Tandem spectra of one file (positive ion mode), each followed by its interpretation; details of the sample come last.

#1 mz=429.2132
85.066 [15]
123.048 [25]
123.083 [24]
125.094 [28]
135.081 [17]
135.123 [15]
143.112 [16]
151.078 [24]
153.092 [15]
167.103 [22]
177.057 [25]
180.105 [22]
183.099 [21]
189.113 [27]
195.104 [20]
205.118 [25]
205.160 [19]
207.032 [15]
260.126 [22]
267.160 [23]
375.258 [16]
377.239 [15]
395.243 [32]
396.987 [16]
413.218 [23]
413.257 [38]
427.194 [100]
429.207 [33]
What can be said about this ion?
Best ion formula, uncertain: C21H33O9+. Another ion of the same compound would help confirm this. Some main peaks are unassigned, so the spectrum may be mixed. Retention time: 3.9 min.

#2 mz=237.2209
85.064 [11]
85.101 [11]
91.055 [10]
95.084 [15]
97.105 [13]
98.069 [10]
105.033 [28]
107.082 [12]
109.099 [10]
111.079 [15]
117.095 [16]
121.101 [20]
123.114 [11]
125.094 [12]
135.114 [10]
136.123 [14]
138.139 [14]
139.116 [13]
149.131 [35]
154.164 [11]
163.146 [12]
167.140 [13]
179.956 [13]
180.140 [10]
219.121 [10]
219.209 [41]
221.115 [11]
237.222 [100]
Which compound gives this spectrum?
Composition C16H29O+; not identified further. Retention time: 7.3 min.

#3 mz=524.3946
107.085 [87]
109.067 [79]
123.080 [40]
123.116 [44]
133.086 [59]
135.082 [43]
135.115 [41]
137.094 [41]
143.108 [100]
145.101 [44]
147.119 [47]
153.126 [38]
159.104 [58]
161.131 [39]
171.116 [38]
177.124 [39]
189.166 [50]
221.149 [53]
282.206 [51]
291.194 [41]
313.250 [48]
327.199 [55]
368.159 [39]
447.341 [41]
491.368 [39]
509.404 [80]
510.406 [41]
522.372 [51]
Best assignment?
Best ion formula, uncertain: C30H54NO6+. Retention time: 7.3 min.

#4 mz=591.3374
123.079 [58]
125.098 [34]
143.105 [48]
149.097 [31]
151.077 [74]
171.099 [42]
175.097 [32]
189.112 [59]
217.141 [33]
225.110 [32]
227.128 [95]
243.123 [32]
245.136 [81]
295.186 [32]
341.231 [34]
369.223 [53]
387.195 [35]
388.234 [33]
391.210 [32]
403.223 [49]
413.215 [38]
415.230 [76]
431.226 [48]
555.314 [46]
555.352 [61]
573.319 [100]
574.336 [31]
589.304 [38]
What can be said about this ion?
Neutral losses: 2 H2O to 555.314. By mass alone: 149.097 C10H13O+. Retention time: 4.7 min.

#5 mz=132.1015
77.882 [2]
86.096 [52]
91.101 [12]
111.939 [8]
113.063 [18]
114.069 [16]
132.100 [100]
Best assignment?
Neutral losses: CH2O2 to 86.096. By mass alone: 86.096 C5H12N+. Retention time: 6.3 min.

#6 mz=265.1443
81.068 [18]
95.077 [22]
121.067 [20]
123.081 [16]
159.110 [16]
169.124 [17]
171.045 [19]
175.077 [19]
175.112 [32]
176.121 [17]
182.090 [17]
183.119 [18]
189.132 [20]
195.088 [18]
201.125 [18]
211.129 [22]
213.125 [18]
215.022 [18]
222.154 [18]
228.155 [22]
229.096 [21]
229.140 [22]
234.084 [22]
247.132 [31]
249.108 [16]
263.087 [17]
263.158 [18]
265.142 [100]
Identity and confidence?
Ion C15H21O4+, likely [M+H]+ of C15H20O4; structure open. Some main peaks are unassigned, so the spectrum may be mixed. Retention time: 2.2 min.

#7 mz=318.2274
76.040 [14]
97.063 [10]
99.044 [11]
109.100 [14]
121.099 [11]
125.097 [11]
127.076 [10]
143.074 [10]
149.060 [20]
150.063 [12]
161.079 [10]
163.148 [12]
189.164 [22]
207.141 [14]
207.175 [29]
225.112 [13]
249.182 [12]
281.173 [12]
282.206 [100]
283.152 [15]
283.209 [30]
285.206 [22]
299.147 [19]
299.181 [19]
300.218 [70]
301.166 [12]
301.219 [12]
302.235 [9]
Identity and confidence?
Best ion formula, uncertain: C16H32NO5+. Confidence 0.54. Retention time: 3.4 min.
Annotated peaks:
  m/z 76.040 C2H6NO2+
  m/z 99.044 C5H7O2+
  m/z 109.100 C8H13+
  m/z 125.097 C8H13O+
  m/z 127.076 C7H11O2+
  m/z 143.074 C10H9N+•
  m/z 149.060 C9H9O2+
  m/z 163.148 C12H19+
  m/z 189.164 C14H21+
  m/z 207.175 C14H23O+
  m/z 282.206 C16H28NO3+ (loss of 2 H2O)
  m/z 300.218 C16H30NO4+ (loss of H2O)

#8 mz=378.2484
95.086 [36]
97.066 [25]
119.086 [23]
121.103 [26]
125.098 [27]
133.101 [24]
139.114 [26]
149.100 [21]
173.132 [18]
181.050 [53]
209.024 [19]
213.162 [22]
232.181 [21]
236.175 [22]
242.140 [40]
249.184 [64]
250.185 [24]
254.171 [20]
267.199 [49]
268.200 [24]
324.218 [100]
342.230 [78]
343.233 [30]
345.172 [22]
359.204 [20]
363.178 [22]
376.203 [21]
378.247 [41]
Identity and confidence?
Best ion formula, uncertain: C18H36NO7+. Retention time: 2.8 min.

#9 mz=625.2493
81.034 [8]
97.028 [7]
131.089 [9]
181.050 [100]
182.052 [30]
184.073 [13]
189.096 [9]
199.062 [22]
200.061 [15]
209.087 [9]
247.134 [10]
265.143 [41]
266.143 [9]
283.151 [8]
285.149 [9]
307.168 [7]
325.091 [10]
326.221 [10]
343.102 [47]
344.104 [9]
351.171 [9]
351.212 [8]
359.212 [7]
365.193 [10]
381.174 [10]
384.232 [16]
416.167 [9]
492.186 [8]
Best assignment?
Best ion formula, uncertain: C30H41O14+. Confidence 0.87. Retention time: 3.4 min.
Structure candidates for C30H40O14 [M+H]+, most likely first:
  COc1cc(C(=O)OCC2OC(OC3CC4(C)COC(C)(C3)C4(O)C=CC(C)=CC(=O)O)C(O)C(O)C2O)cc(OC)c1O: 0.29
  other: 0.71
Annotated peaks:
  m/z 81.034 C5H5O+
  m/z 97.028 C5H5O2+
  m/z 181.050 C9H9O4+
  m/z 184.073 C9H12O4+•
  m/z 247.134 C15H19O3+
  m/z 265.143 C15H21O4+
  m/z 285.149 C18H21O3+
  m/z 307.168 C21H23O2+
  m/z 325.091 C15H17O8+
  m/z 343.102 C15H19O9+
  m/z 351.212 C27H27+
  m/z 381.174 C16H29O10+

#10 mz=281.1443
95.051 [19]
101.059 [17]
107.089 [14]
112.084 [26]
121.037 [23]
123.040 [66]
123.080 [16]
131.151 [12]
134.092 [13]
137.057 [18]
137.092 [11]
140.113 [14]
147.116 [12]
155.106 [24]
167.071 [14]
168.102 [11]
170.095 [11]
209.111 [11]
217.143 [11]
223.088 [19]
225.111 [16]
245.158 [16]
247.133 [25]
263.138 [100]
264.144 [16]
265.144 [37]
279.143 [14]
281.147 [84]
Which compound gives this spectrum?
Unassigned. Retention time: 2.9 min.

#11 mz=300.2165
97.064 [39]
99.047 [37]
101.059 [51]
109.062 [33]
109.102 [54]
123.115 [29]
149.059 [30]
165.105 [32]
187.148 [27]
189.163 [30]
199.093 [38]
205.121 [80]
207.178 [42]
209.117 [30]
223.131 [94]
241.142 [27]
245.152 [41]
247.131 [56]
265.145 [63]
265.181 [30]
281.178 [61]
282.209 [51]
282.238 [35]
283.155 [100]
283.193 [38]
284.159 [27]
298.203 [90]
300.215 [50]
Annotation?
Best ion formula, uncertain: C16H30NO4+. Another ion of the same compound would help confirm this. Retention time: 3.4 min.

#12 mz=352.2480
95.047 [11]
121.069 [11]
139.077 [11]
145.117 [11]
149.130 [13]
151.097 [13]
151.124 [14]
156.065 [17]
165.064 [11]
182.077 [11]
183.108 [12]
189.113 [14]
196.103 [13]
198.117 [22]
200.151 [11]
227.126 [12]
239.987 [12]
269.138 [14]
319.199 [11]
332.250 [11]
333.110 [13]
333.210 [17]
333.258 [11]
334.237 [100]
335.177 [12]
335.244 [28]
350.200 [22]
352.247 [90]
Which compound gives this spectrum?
Best ion formula, uncertain: C20H34NO4+. Retention time: 4.9 min.

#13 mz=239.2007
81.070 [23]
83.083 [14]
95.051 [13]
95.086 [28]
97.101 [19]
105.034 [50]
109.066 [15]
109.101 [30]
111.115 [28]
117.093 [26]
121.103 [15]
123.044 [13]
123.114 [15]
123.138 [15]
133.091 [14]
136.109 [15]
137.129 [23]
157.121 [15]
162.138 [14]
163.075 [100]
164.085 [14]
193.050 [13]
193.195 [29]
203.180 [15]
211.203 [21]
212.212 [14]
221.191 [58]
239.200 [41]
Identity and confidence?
Composition C15H27O2+; not identified further. Some main peaks are unassigned, so the spectrum may be mixed. Retention time: 5.7 min.

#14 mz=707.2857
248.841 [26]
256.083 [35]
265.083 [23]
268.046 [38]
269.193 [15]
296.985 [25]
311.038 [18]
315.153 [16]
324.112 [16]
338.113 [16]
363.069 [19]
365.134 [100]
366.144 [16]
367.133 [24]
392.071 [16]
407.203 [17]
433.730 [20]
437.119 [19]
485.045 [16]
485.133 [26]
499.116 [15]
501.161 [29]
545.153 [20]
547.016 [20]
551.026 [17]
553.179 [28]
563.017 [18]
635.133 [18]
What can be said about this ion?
Best ion formula, uncertain: C40H44NaO10+. Another ion of the same compound would help confirm this. Retention time: 1.3 min.

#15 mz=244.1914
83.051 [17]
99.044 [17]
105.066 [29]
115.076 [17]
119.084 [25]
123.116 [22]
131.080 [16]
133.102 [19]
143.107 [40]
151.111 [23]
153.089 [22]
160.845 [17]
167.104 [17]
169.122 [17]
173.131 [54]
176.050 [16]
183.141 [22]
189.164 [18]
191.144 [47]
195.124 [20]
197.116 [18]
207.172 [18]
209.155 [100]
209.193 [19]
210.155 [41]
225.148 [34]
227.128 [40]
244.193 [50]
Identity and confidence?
Best ion formula, uncertain: C13H26NO3+. This scan alone may not settle the call. Some main peaks are unassigned, so the spectrum may be mixed. Retention time: 3.5 min.

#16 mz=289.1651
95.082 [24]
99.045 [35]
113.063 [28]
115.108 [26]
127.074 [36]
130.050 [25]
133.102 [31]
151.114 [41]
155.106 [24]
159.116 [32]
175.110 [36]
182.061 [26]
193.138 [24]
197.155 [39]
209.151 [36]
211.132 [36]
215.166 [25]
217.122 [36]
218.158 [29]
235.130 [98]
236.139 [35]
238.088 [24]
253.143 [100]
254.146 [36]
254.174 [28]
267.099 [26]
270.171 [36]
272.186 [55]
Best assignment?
Best ion formula, uncertain: C14H25O6+. Some main peaks are unassigned, so the spectrum may be mixed. Retention time: 3.0 min.

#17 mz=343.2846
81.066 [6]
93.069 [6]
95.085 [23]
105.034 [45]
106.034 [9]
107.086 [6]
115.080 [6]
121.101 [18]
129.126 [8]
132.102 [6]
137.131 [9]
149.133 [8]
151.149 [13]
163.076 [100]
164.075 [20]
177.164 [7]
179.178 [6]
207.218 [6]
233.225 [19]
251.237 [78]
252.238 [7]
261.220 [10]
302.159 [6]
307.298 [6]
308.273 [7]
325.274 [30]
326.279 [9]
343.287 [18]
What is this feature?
Composition C20H39O4+; not identified further. Confidence 0.96. Retention time: 7.1 min.
Annotated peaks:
  m/z 93.069 C7H9+
  m/z 95.085 C7H11+
  m/z 105.034 C7H5O+
  m/z 107.086 C8H11+
  m/z 121.101 C9H13+
  m/z 149.133 C11H17+
  m/z 177.164 C13H21+
  m/z 233.225 C17H29+
  m/z 251.237 C17H31O+ (loss of C3H8O3)
  m/z 261.220 C18H29O+ (loss of C2H10O3)
  m/z 325.274 C20H37O3+ (loss of H2O)
  m/z 343.287 C20H39O4+ precursor

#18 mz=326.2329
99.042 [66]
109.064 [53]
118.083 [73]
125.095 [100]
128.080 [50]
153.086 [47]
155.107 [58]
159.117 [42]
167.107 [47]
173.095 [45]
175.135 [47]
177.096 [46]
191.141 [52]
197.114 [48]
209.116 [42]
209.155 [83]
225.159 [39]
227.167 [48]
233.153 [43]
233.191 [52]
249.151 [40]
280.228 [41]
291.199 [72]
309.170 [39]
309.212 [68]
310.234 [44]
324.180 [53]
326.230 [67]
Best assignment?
Composition C18H32NO4+; not identified further. Retention time: 3.4 min.

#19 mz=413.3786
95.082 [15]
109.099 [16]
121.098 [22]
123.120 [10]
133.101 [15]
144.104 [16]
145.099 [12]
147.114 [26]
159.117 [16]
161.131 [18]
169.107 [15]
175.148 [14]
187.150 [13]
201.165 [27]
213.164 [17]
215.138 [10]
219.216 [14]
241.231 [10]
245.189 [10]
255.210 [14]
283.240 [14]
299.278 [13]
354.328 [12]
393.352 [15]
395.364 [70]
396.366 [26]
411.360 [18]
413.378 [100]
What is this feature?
Composition C29H49O+; not identified further. Retention time: 7.0 min.

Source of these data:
Species: Homo sapiens
Acquired on: maXis
Preparation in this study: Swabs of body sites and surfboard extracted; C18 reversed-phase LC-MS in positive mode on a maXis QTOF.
Material: skin swab: Ear
Method: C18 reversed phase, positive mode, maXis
Study: Surferbiome Ireland
Keywords: surfer, american gut
